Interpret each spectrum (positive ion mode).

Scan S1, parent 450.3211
strong (>30%): 355.263 [C24H35O2+ loss of C2H9NO3] 356.266 373.274 [C24H37O3+ loss of C2H7NO2]
medium (5-30%): 60.045 81.070 [C6H9+] 95.085 [C7H11+] 107.086 [C8H11+] 109.101 [C8H13+] 119.087 121.101 [C9H13+] 133.101 [C10H13+] 136.062 145.101 [C11H13+] 147.117 [C11H15+] 159.117 [C12H15+] 173.135 213.164 [C16H21+] 374.277
Call: Ion formula probably C26H44NO5+. RT 3.7 min.

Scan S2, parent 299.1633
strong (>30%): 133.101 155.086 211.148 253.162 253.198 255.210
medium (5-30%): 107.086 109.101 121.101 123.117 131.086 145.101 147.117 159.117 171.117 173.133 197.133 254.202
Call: Low-mass fragments fit 173.133 C13H17+, 171.117 C13H15+, 159.117 C12H15+, 155.086 C12H11+, 147.117 C11H15+, 145.101 C11H13+, 133.101 C10H13+, 131.086 C10H11+, 123.117 C9H15+, 121.101 C9H13+, 109.101 C8H13+, 107.086 C8H11+. RT 4.1 min.

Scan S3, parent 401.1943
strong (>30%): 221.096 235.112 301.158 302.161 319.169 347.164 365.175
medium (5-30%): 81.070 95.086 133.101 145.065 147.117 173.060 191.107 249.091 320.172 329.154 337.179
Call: Losses from the precursor: 2 H2O to 365.175, 3 H2O to 347.164, CH2O2 + H2O to 337.179. Low-mass fragments fit 147.117 C11H15+, 133.101 C10H13+, 95.086 C7H11+, 81.070 C6H9+. RT 4.2 min.

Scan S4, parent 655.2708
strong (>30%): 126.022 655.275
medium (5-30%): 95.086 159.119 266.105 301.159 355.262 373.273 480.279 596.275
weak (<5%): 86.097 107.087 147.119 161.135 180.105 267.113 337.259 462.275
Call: Low-mass fragments fit 107.087 C8H11+, 95.086 C7H11+, 86.097 C5H12N+. RT 4.3 min.

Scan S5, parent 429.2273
strong (>30%): 75.027 81.070 [C6H9+] 95.086 [C7H11+] 109.101 [C8H13+] 119.086 [C9H11+] 133.065 [C9H9O+] 171.081 [C12H11O+] 173.060 [C11H9O2+] 375.195 [C25H27O3+ loss of 3 H2O] 393.206 [C25H29O4+ loss of 2 H2O] 394.210 395.295 411.217 [C25H31O5+ loss of H2O] 413.307
medium (5-30%): 107.086 [C8H11+] 137.046 187.076 [C12H11O2+] 257.211
Call: Ion formula probably C25H33O6+. RT 4.5 min.

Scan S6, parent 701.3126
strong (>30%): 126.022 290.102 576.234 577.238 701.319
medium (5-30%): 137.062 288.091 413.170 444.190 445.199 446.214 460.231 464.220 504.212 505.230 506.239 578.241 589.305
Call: Candidate ion formulas, none certain: C42H42FN4O5+ 0.43. RT 4.5 min.

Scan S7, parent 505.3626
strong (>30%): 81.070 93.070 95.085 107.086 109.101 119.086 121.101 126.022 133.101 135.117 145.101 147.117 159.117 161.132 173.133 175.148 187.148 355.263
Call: Low-mass fragments fit 173.133 C13H17+, 161.132 C12H17+, 159.117 C12H15+, 147.117 C11H15+, 145.101 C11H13+, 135.117 C10H15+, 133.101 C10H13+, 121.101 C9H13+, 119.086 C9H11+, 109.101 C8H13+, 107.086 C8H11+, 95.085 C7H11+, 93.070 C7H9+, 81.070 C6H9+. Candidate ion formulas, none certain: C29H49N2O5+ 0.29; C27H54O6P+ 0.15. RT 4.6 min.

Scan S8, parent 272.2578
strong (>30%): 254.248 [C16H32NO+ loss of H2O]
medium (5-30%): 55.055 [C4H7+] 56.050 [C3H6N+] 57.070 [C4H9+] 67.055 [C5H7+] 69.070 [C5H9+] 79.054 [C6H7+] 81.070 [C6H9+] 83.086 [C6H11+] 93.070 [C7H9+] 95.086 [C7H11+] 107.086 [C8H11+] 109.101 [C8H13+] 151.039 189.055 224.237 [C15H30N+ loss of CH4O2] 236.237 [C16H30N+ loss of 2 H2O] 255.251
Call: C16H34NO2+; most likely C16H33NO2 as [M+H]+. No structure assigned. RT 4.6 min.

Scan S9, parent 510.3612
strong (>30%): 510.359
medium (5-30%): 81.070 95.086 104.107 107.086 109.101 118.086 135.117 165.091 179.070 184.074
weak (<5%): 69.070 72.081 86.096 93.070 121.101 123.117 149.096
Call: Candidate ion formulas, none certain: C29H52NO4S+ 0.56. The first would be C29H51NO4S as [M+H]+. Assuming C29H52NO4S+: main product ions: 179.070 C10H11O3+, 165.091 C10H13O2+, 149.096 C10H13O+, 135.117 C10H15+, 123.117 C9H15+, 121.101 C9H13+, 118.086 C5H12NO2+, 109.101 C8H13+, 107.086 C8H11+, 104.107 C5H14NO+, 95.086 C7H11+, 93.070 C7H9+, 86.096 C5H12N+, 81.070 C6H9+, 72.081 C4H10N+, 69.070 C5H9+. RT 4.7 min.

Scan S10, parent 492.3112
strong (>30%): 104.107 [C5H14NO+] 184.073 [C5H15NO4P+]
medium (5-30%): 86.096 [C5H12N+] 125.000 [C2H6O4P+] 185.077 492.309 [C24H47NO7P+ (precursor)]
weak (<5%): 60.081 [C3H10N+] 81.070 95.086 105.110 107.085 109.101 121.101 123.117 126.022 149.096 165.091 474.298
Call: A weak lead: LPC 16:2, C24H46NO7P, [M+H]+. RT 4.9 min.

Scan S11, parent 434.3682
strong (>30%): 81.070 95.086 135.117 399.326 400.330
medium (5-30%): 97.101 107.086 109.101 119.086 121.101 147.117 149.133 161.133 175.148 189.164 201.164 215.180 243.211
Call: Low-mass fragments fit 161.133 C12H17+, 149.133 C11H17+, 147.117 C11H15+, 135.117 C10H15+, 121.101 C9H13+, 119.086 C9H11+, 109.101 C8H13+, 107.086 C8H11+, 97.101 C7H13+, 95.086 C7H11+, 81.070 C6H9+. RT 5.1 min.

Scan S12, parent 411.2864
strong (>30%): 149.096 [C10H13O+] 411.289 [C27H39O3+ (precursor)]
medium (5-30%): 59.061 69.070 [C5H9+] 81.070 [C6H9+] 93.070 [C7H9+] 95.085 [C7H11+] 97.065 [C6H9O+] 107.086 [C8H11+] 109.101 [C8H13+] 121.101 [C9H13+] 133.101 [C10H13+] 135.117 [C10H15+] 150.099 161.096 [C11H13O+] 175.112 [C12H15O+] 201.164 [C15H21+] 275.200 [C18H27O2+]
Call: Ion formula probably C27H39O3+. This scan alone may not settle the call. RT 5.6 min.

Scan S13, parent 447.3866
strong (>30%): 149.096 [C10H13O+]
medium (5-30%): 150.099 177.055
weak (<5%): 69.070 81.070 95.085 109.101 136.076 137.079 145.028 165.055 165.091 166.095 169.026 182.081 183.085 218.154 373.311
Call: C29H51O3+; most likely C29H50O3 as [M+H]+. No structure assigned. RT 5.6 min.
Chance of each structure for C29H50O3 [M+H]+: Tocopherylquinone, CC1=C(C)C(=O)C(CCC(C)(O)CCCC(C)CCCC(C)CCCC(C)C)=C(C)C1=O 0.26 | 13-hydroxy-alpha-tocopherol, Cc1c(C)c2c(c(C)c1O)CCC(C)(CCCC(C)CCCC(C)CCCC(C)CO)O2 0.15 | Cc1c(C)c2c(c(C)c1O)CCC(C)(CCCC(C)CCCC(C)CCCC(C)(C)O)O2 0.08 | Cc1c(C)c2c(c(C)c1O)CCC(C)(CCCC(C)CCCC(C)CCC(O)C(C)C)O2 0.04 | other 0.47

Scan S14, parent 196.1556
strong (>30%): 70.065 [C4H8N+] 85.076 [C4H9N2+] 110.071 [C5H8N3+ loss of C4H10N2] 111.092 [C6H11N2+ loss of C3H7N3] 112.087 [C5H10N3+ loss of C4H8N2] 113.082 [C4H9N4+ loss of C5H9N] 113.107 [C6H13N2+ loss of C3H5N3] 113.964 114.103 [C5H12N3+ loss of C4H6N2] 137.082 [C6H9N4+ loss of C3H9N] 138.103 [C7H12N3+ loss of C2H6N2] 151.098 [C7H11N4+ loss of C2H7N] 153.113 [C7H13N4+ loss of C2H5N] 155.093 155.129 [C7H15N4+ loss of C2H3N] 179.093 179.129 [C9H15N4+ loss of NH3] 196.156 [C9H18N5+ (precursor)]
Call: Ion formula probably C9H18N5+. RT 5.7 min.

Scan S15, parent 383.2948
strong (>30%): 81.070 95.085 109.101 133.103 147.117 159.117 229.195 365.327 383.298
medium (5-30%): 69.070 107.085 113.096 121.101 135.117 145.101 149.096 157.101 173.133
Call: Low-mass fragments fit 173.133 C13H17+, 159.117 C12H15+, 157.101 C12H13+, 147.117 C11H15+, 145.101 C11H13+, 135.117 C10H15+, 121.101 C9H13+, 109.101 C8H13+, 107.085 C8H11+, 95.085 C7H11+, 81.070 C6H9+, 69.070 C5H9+. RT 5.7 min.

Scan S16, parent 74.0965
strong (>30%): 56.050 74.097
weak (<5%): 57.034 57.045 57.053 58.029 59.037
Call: The ion is C4H12N+. This scan alone may not settle the call. RT 7.7 min.

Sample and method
Organism: Mus musculus
Instrument: Q-Exactive
Preparation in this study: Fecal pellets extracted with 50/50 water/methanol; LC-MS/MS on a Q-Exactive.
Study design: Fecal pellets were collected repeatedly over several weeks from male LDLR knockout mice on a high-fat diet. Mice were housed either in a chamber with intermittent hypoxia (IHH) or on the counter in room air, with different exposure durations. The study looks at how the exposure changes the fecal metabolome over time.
Genotype: LDLR knockout
Latitude and longitude as deposited: 32.84 N, 117.26 W
Extract: 50/50 water/methanol
Dose: 4 weeks
Cage: 10
Treatment: intermittent hypoxia (IHH)
Setting: In chamber
Time: collection 9
Medium: high-fat diet
Material: feces
Study: Mouse Fecal Metabolites
MassIVE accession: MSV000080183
